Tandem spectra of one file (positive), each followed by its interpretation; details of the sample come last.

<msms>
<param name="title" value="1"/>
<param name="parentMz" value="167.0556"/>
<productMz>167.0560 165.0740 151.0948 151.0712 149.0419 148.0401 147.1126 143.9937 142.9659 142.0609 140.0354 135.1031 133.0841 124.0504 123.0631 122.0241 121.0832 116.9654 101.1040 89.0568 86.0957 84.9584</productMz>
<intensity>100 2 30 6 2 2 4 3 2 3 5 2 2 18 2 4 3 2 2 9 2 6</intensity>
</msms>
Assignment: Precursor loses HNCO to 124.0504. Ion formula C6H7N4O2+; adduct and structure open. This scan alone may not settle the call. Retention time: 0.6 min.

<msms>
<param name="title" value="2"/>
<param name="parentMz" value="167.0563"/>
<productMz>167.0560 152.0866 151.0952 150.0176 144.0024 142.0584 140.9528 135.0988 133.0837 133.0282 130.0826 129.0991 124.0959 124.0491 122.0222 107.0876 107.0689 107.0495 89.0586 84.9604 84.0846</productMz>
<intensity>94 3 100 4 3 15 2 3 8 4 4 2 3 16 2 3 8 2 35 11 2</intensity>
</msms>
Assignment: Precursor loses HNCO to 124.0491. Likely formula C6H6N4O2 ([M+H]+, ion C6H7N4O2+). Retention time: 0.5 min.

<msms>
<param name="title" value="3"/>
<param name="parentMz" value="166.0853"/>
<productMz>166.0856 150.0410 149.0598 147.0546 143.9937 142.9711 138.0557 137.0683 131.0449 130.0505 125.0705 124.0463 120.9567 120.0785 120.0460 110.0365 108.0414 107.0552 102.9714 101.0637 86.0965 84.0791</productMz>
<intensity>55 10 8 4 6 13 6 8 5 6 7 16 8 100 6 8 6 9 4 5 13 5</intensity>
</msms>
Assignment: Precursor loses CH2O2 to 120.0785. Ion formula C9H12NO2+; adduct and structure open. Retention time: 0.6 min.

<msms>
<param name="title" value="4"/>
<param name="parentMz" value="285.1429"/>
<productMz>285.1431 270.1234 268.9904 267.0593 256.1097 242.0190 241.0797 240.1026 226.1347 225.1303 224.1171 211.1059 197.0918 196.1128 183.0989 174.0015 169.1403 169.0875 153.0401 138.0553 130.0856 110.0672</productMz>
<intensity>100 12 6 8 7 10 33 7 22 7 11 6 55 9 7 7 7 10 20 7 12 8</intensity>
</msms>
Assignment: Assigned ions: 241.0797 C10H13N2O5+, 211.1059 C10H15N2O3+, 130.0856 C6H12NO2+. Best ion formula, uncertain: C13H21N2O5+. Retention time: 0.6 min.

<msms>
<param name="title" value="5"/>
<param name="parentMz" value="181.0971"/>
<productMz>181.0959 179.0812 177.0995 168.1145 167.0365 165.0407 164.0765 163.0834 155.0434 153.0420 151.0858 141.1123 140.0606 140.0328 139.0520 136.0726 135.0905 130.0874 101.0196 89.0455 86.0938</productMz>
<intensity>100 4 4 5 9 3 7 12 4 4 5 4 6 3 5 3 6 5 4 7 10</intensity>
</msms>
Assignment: Precursor loses CH2O to 151.0858, CH2O2 to 135.0905. Best ion formula, uncertain: C9H13N2O2+. This scan alone may not settle the call. Retention time: 0.6 min.

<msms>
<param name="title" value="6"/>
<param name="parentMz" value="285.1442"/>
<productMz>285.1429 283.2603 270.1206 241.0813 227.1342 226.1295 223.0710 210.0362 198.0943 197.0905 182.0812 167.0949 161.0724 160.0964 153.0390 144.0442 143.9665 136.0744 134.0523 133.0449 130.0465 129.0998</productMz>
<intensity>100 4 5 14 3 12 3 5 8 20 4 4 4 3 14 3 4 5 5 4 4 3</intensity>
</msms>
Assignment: Best ion formula, uncertain: C13H21N2O5+. This scan alone may not settle the call. Retention time: 0.6 min.

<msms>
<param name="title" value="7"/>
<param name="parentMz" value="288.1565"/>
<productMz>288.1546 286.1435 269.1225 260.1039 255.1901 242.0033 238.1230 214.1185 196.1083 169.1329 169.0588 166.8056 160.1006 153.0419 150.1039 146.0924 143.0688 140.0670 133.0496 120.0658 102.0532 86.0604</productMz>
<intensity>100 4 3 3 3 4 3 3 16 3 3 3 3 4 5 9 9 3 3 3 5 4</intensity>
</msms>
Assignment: Main product ions: 214.1185 C12H17NNaO+, 196.1083 C12H15NNa+, 146.0924 C8H13NNa+, 143.0688 C7H11O3+, 140.0670 C5H11NNaO2+, 102.0532 C4H8NO2+. Best ion formula, uncertain: C15H23NNaO3+. Retention time: 0.6 min.

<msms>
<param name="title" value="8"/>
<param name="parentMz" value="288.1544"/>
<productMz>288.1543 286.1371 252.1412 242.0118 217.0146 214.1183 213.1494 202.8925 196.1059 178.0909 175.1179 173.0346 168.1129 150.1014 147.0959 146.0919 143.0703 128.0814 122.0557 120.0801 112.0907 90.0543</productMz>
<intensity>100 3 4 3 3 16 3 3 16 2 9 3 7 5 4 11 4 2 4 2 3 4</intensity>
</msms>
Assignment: Best ion formula, uncertain: C15H23NNaO3+. This scan alone may not settle the call. Retention time: 0.7 min.

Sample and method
Organism: Homo sapiens
Instrument: maXis impact HD
Study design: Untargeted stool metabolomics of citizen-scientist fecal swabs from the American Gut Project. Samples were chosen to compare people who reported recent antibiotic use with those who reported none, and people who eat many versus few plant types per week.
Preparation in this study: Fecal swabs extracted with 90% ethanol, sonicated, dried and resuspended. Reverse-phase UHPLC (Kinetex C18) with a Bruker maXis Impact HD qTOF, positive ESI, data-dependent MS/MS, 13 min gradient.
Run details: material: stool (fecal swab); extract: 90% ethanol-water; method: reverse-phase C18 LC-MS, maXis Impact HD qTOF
Project: American Gut Phase 1 - Metabolomics
